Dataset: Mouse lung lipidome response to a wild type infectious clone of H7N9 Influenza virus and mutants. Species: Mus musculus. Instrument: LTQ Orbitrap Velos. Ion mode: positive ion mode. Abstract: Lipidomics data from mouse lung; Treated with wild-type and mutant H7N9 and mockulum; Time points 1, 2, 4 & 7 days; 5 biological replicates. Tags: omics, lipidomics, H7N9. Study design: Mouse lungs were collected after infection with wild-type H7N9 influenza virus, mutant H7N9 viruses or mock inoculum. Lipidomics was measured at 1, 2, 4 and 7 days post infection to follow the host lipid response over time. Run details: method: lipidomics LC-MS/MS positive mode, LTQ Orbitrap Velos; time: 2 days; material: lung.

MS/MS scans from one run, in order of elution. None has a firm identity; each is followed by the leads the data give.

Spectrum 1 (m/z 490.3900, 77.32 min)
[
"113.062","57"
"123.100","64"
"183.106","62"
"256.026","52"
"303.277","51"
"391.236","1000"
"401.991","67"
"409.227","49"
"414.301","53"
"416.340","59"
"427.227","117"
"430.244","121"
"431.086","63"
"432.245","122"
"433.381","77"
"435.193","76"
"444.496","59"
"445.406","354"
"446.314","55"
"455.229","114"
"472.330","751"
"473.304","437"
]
Ion formula probably C30H52NO4+. This scan alone may not settle the call. Much of the strong signal is not assigned to this ion.

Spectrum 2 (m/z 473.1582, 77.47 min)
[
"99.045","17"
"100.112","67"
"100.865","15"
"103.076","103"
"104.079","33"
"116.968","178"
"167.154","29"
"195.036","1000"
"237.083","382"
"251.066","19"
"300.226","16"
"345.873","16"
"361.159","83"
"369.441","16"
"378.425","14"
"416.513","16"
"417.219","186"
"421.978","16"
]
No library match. No formula scored well. Small ions: 103.076 C5H11O2+, 100.112 C6H14N+.

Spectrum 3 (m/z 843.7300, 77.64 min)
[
"184.037","1000" C4H11NO5P+
"185.051","19"
"353.394","16"
"509.248","16"
"589.538","25"
"632.957","22"
"638.970","18"
"658.743","25"
"713.666","57"
"729.705","16"
"741.744","28"
"755.930","22"
"769.773","19"
"781.913","26"
"783.742","61"
"784.667","21"
"785.746","18"
"800.982","22"
"807.851","58"
"815.498","24"
"825.801","502"
"826.772","84"
]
Tentatively the lipid SM 44:1;O2 (C49H100N2O6P, [M]+). Confidence 0.56.

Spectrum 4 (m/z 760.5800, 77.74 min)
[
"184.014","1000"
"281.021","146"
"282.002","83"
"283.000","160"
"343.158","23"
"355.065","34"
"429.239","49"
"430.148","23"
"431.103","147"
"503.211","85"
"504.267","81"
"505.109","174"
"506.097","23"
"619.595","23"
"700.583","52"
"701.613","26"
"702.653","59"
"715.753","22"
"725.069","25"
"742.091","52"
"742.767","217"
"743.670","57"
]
Ion formula probably C42H83NO8P+. This scan alone may not settle the call.

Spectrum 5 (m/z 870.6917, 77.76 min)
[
"184.013","1000"
"573.584","84"
"575.619","82"
"577.572","43"
"588.274","37"
"597.595","68" C42H77O+
"599.489","69"
"600.358","36"
"681.376","34"
"685.751","32"
"781.667","33"
"782.783","47"
"785.768","56"
"810.754","82"
"811.790","46"
"812.776","114"
"826.708","41" C49H97NO6P+
"836.254","91"
"851.941","59"
"852.986","417"
"853.898","259"
"861.220","39"
]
Tentatively the lipid PC 42:2 (C50H97NO8P, [M]+). Confidence 0.56.

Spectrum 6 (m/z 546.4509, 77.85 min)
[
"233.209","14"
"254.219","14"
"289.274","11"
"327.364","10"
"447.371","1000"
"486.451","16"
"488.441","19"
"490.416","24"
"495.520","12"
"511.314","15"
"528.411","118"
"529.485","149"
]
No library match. Tentative formulas, best first: C34H60NO4+ 0.39.

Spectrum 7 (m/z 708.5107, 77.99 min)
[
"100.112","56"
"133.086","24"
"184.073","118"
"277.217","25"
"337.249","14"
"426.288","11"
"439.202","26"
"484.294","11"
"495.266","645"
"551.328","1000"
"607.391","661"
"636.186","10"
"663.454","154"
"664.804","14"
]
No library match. Tentative formulas, best first: C44H71NO4P+ 0.11. Mass differences fit C2H7N to 663.454. Small ions: 100.112 C6H14N+.

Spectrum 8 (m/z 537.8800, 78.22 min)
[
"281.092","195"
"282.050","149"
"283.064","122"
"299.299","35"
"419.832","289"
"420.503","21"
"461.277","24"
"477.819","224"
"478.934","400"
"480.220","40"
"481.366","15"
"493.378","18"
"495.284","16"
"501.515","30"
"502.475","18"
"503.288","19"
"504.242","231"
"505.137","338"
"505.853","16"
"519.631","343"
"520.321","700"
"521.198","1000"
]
Likely inorganic or metal-containing ion. This scan alone may not settle the call. Confidence 0.78.

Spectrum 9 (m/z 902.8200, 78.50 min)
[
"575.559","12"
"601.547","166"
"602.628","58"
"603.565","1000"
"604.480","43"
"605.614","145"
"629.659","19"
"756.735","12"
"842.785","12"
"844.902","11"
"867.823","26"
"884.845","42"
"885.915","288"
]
Ion formula probably C57H108NO6+. This scan alone may not settle the call.

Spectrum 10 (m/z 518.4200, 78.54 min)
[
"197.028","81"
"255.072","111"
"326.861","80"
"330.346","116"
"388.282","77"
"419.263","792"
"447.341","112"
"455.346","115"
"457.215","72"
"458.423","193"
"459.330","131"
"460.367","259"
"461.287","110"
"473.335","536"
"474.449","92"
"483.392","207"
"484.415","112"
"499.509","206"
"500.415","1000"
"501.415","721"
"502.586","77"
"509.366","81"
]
Ion formula probably C32H56NO4+.

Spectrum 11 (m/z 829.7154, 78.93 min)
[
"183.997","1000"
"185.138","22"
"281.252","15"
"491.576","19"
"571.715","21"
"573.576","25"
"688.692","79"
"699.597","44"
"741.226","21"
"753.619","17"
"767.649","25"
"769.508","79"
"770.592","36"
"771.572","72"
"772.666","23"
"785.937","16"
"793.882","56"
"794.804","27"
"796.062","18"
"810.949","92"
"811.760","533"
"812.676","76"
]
Ion formula probably C48H98N2O6P+. Much of the strong signal is not assigned to this ion.

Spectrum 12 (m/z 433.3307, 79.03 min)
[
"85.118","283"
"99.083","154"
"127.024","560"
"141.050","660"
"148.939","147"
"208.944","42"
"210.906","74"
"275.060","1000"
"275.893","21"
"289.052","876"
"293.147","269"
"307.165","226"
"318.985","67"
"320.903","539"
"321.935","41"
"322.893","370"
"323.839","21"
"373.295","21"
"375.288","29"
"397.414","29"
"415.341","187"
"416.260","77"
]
Ion formula probably C27H45O4+. This scan alone may not settle the call. Much of the strong signal is not assigned to this ion.

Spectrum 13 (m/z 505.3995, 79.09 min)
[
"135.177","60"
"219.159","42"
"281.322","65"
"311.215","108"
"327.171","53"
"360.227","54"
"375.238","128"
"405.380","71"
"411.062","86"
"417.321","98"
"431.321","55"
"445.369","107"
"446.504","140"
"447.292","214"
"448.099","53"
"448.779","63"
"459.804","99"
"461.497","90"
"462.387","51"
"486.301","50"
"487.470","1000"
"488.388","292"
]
Ion formula probably C30H53N2O4+. This scan alone may not settle the call. Much of the strong signal is not assigned to this ion.

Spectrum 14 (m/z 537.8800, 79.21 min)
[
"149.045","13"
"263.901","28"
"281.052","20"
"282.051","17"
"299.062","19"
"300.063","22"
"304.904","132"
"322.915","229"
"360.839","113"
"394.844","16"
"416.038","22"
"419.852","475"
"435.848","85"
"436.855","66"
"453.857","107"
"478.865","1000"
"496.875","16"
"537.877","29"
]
Likely inorganic or metal-containing ion. Confidence 0.80.

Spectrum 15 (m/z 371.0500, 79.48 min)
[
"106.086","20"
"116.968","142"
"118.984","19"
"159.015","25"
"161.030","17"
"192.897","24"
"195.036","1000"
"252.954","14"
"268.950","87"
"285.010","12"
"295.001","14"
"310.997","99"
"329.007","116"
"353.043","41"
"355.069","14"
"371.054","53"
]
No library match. Tentative formulas, best first: C15H16O9P+ 0.33.
